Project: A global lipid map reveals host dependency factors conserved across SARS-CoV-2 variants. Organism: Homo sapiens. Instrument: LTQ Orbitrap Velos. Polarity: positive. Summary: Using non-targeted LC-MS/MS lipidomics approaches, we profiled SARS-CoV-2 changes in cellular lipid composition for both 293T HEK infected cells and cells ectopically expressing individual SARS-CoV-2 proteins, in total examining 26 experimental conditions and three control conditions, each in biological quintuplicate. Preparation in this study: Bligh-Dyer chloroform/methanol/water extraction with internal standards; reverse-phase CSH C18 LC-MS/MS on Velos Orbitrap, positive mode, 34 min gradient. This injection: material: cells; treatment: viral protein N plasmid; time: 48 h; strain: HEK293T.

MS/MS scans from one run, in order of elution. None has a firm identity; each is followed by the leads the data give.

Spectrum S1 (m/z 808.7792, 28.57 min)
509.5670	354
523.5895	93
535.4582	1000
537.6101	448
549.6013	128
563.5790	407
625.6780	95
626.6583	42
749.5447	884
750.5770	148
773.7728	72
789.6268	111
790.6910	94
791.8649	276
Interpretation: Tentative composition C51H102NO5+. Much of the strong signal is not assigned to this ion.

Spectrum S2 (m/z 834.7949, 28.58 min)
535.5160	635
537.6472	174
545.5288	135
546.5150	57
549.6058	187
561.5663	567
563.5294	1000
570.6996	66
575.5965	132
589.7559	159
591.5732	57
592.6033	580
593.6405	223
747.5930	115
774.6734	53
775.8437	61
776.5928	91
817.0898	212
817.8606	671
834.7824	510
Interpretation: Tentative composition C53H104NO5+.

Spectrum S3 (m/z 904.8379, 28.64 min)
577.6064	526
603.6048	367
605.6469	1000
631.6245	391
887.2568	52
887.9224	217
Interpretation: Tentative composition C57H110NO6+.

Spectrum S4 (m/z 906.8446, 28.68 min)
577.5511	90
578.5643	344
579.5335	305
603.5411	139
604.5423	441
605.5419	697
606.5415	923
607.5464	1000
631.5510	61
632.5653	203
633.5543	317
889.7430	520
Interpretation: Tentative composition C57H110NO6+. The selected precursor is its M+2 isotope peak.

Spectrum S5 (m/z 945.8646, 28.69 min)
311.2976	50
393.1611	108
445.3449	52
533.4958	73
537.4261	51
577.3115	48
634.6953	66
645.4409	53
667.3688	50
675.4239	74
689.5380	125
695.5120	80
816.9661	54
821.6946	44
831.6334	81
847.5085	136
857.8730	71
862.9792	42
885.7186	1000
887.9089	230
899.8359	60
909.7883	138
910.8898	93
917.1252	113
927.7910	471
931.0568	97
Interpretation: Tentative composition C59H113N2O6+. Another ion of the same compound would help confirm this.

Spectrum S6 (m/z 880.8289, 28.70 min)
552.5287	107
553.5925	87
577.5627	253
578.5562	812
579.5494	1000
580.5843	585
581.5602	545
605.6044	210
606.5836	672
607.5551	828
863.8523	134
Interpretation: Tentative composition C55H108NO6+. The selected precursor is its M+2 isotope peak.

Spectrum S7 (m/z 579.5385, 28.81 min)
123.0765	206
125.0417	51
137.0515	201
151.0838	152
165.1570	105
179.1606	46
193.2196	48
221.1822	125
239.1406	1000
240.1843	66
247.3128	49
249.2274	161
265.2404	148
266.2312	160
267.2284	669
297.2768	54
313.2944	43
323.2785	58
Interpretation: The ion is C37H71O4+. This scan alone may not settle the call. Much of the strong signal is not assigned to this ion.

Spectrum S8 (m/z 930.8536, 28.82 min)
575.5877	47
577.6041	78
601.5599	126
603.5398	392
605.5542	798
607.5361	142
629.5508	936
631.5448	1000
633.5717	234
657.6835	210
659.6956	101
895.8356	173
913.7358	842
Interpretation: The ion is C59H112NO6+.

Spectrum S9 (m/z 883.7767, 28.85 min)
571.5805	58 <C38H76NaO+>
577.5494	128
579.5972	88
599.5422	1000
600.5540	42
601.5580	536
605.5665	95 <C41H74NaO+>
627.5543	750
629.6022	88
Interpretation: Ion C55H104NaO6+, likely [M+Na]+ of C55H104O6; structure open. This scan alone may not settle the call.

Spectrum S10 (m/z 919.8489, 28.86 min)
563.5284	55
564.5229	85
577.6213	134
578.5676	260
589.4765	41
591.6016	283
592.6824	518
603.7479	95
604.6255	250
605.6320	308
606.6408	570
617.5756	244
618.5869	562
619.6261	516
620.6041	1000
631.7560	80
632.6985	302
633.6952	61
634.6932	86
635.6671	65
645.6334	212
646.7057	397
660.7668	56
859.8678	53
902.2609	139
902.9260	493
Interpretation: Tentative composition C57H111N2O6+. Another ion of the same compound would help confirm this.

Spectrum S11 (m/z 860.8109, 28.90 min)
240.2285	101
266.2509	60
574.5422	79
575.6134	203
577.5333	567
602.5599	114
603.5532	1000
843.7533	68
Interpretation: Tentative composition C55H106NO5+.

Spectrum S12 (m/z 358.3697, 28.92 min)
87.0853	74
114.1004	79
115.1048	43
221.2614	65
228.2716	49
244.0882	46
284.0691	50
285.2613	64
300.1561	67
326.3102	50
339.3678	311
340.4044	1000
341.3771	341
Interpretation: Tentative composition C22H48NO2+. Much of the strong signal is not assigned to this ion.

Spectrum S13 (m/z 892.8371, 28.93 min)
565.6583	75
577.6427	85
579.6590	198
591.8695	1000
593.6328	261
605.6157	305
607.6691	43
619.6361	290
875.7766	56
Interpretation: Tentative composition C56H110NO6+. Much of the strong signal is not assigned to this ion.

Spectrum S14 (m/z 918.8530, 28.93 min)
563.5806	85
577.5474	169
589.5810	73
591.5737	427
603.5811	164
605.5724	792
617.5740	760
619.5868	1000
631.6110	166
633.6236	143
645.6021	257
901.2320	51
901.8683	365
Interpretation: Tentative composition C58H112NO6+.

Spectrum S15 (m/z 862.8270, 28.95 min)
562.9972	56
563.6161	785 <C39H79O+>
577.6032	145
589.5808	1000
591.6038	59
844.9970	110
845.8492	607
Interpretation: Tentative composition C55H108NO5+.
